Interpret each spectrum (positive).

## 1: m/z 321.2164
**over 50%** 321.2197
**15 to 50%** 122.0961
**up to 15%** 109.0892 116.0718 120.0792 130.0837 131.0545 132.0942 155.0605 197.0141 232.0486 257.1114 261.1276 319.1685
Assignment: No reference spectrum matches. Formula: undetermined. By mass alone: 122.0961 C8H12N+. It comes off at 156 s.

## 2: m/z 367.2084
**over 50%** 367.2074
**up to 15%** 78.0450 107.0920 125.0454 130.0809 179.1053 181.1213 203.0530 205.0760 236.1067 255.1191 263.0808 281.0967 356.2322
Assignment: Ion formula probably C18H32NaO6+. Another ion of the same compound would help confirm this. It comes off at 235 s.

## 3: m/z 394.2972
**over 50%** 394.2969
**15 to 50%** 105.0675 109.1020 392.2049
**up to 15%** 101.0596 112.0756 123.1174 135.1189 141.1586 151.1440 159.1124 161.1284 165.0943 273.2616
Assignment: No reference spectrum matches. Formula: undetermined. By mass alone: 123.1174 C9H15+, 112.0756 C6H10NO+. It comes off at 503 s.

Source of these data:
Sample origin: Homo sapiens
MS platform: maXis
Study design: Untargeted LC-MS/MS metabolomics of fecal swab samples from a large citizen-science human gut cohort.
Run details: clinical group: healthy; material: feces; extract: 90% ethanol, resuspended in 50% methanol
Dataset: AmericanGut3K dataset
